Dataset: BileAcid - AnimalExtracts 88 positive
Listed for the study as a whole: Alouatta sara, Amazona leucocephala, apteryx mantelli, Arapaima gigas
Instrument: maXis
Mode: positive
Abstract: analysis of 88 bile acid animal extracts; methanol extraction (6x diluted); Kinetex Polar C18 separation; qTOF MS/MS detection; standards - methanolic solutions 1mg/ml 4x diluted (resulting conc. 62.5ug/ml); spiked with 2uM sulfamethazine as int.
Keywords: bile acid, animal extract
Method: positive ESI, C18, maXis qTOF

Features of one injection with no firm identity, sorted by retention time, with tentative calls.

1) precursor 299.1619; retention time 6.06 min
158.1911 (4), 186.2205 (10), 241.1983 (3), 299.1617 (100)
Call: The ion is C17H24NaO3+. This ion alone may not settle the call.

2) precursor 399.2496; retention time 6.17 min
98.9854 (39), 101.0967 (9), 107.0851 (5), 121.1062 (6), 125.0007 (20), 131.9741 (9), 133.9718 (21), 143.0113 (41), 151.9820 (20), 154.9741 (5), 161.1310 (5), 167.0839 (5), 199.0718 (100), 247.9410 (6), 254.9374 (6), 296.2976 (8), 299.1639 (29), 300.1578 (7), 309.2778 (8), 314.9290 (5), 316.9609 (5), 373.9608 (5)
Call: Tentative composition C18H40O7P+.

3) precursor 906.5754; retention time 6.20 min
227.1430 (5, C16H19O+), 319.2380 (5), 320.2484 (3), 337.2526 (35, C24H33O+), 338.2579 (11), 352.1584 (3), 355.2617 (14, C24H35O2+), 356.2643 (5), 373.2716 (5), 462.2665 (100, C26H40NO4S+), 463.2690 (33), 464.2666 (8, C22H42NO7S+), 480.2781 (9, C26H42NO5S+), 481.2775 (3), 498.2856 (4), 816.5229 (8), 817.5223 (4), 834.5339 (9, C50H76NO7S+ (loss of H8O4)), 835.5348 (6), 852.5467 (6), 853.5451 (2), 870.5430 (3)
Call: [M+H]+ of C50H83NO11S; best candidate, uncertain: CC(CCC(=O)OC1CCC2(C)C(C1)CC(O)C1C2CC(O)C2(C)C(C(C)CCC(=O)NCCS(=O)(=O)O)CCC12)C1CCC2C3C(O)CC4CC(O)CCC4(C)C3CC(O)C12C. Likely class: Steroids and steroid derivatives.
Structure candidates for C50H83NO11S [M+H]+, most likely first: CC(CCC(=O)OC1CCC2(C)C(C1)CC(O)C1C2CC(O)C2(C)C(C(C)CCC(=O)NCCS(=O)(=O)O)CCC12)C1CCC2C3C(O)CC4CC(O)CCC4(C)C3CC(O)C12C (0.67); CC(CCC(=O)NCCS(=O)(=O)OC1CCC2(C)C(C1)CC(O)C1C2CC(O)C2(C)C(C(C)CCC(=O)O)CCC12)C1CCC2C3C(O)CC4CC(O)CCC4(C)C3CC(O)C12C (0.12); other (0.21)

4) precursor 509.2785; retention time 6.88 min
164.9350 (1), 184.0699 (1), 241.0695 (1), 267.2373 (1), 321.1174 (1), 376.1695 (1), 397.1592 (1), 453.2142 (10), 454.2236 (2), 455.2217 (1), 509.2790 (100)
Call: Tentative composition C29H43NaO4P+. This ion alone may not settle the call.

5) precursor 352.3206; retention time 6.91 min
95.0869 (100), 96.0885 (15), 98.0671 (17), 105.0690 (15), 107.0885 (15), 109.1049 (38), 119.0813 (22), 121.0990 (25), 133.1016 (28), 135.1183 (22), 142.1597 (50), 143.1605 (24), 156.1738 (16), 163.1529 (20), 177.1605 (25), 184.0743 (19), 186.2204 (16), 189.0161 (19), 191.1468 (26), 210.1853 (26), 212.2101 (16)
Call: Tentative composition C22H42NO2+. A better scan would help confirm this.

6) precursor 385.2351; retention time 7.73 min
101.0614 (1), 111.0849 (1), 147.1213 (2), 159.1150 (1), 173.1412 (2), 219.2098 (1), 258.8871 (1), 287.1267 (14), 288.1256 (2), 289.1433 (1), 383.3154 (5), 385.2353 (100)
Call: C22H34NaO4+; most likely C22H34O4 as [M+Na]+. No structure assigned.

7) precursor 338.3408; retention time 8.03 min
256.2638 (100, C16H34NO+ (loss of C6H10)), 257.2664 (15), 258.2729 (3), 338.3413 (12, C22H44NO+ precursor)
Call: Tentatively N-cyclohexylhexadecanamide, CCCCCCCCCCCCCCCC(=O)NC1CCCCC1 or a related isomer (C22H43NO, [M+H]+). A better scan would help confirm this.
Structure candidates for C22H43NO [M+H]+, most likely first: N-cyclohexylhexadecanamide, CCCCCCCCCCCCCCCC(=O)NC1CCCCC1 (0.66); other (0.34)

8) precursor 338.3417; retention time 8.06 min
134.0936 (2), 256.2633 (100, C16H34NO+ (loss of C6H10)), 257.2666 (16), 258.2700 (2), 338.3421 (12, C22H44NO+ precursor)
Call: [M+H]+ of C22H43NO; probably N-cyclohexylhexadecanamide, CCCCCCCCCCCCCCCC(=O)NC1CCCCC1 or a near isomer.
Structure candidates for C22H43NO [M+H]+, most likely first: N-cyclohexylhexadecanamide, CCCCCCCCCCCCCCCC(=O)NC1CCCCC1 (0.75); other (0.25)
